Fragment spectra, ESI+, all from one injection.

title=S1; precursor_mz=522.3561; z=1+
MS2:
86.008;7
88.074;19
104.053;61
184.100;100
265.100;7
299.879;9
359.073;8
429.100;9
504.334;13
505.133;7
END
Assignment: Tentative composition C26H53NO7P+. Confidence 0.66. Retention time: 47.5 min.

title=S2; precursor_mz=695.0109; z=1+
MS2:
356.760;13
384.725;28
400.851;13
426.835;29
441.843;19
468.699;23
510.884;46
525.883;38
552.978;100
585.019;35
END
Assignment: Likely inorganic or metal-containing ion. Confidence 0.65. Retention time: 47.5 min.

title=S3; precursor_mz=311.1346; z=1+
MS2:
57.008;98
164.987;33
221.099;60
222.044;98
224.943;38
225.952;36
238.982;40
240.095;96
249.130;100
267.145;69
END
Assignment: Likely siloxane background ion. A better scan would help confirm this. Confidence 0.93. Retention time: 47.5 min.

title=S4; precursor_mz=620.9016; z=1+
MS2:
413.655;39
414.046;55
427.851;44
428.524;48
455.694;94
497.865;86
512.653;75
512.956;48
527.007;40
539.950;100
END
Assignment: Likely inorganic or metal-containing ion. Confidence 0.65. Retention time: 47.5 min.

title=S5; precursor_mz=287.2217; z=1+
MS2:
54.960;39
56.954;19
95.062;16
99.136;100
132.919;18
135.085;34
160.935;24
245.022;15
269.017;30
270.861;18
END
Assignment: Tentative composition C16H31O4+. Much of the strong signal is not assigned to this ion. Retention time: 47.5 min.

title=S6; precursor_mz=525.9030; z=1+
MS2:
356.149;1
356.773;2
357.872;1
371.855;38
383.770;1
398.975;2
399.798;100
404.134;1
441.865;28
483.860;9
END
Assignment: Likely inorganic or metal-containing ion. A better scan would help confirm this. Confidence 0.78. Retention time: 47.5 min.

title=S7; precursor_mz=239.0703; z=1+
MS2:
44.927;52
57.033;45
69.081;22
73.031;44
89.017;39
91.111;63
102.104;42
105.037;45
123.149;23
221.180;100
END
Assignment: Unassigned. Retention time: 47.5 min.

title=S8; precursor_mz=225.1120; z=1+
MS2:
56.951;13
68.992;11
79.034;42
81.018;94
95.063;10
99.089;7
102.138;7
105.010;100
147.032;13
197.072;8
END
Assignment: Composition C12H17O4+; not identified further. A better scan would help confirm this. Retention time: 47.5 min.

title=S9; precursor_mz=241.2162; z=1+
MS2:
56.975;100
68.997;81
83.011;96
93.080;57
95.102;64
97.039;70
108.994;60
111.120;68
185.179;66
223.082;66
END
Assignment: Not annotated. Retention time: 47.5 min.

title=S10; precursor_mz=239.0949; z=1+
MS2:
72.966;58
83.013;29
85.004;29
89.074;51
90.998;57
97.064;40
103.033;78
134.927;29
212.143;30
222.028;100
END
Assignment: No confident match or formula. Retention time: 47.5 min.

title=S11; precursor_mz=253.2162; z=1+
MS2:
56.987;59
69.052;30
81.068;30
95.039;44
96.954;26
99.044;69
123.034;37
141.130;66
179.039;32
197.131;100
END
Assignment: Tentative composition C16H29O2+. Much of the strong signal is not assigned to this ion. Retention time: 47.5 min.

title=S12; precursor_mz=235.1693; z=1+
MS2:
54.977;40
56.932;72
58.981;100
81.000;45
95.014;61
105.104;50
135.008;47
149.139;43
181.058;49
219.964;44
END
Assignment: Tentative composition C15H23O2+. Much of the strong signal is not assigned to this ion. Retention time: 47.5 min.

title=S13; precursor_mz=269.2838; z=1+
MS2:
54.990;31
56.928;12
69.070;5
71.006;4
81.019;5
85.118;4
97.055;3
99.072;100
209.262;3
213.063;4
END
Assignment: Tentative composition C18H37O+. Much of the strong signal is not assigned to this ion. Retention time: 47.5 min.

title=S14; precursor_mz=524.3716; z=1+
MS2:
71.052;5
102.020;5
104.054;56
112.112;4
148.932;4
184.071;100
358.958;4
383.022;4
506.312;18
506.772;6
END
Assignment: Composition C26H55NO7P+; not identified further. Retention time: 47.5 min.

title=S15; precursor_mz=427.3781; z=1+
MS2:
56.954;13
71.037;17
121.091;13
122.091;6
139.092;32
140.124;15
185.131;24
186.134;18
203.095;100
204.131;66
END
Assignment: Composition C26H51O4+; not identified further. A better scan would help confirm this. Much of the strong signal is not assigned to this ion. Retention time: 47.5 min.

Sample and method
Organism or sample type: Homo sapiens
Instrument: Orbitrap Eclipse
Material: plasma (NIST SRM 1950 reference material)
Method: MS/MS in quadrupole linear ion trap
Data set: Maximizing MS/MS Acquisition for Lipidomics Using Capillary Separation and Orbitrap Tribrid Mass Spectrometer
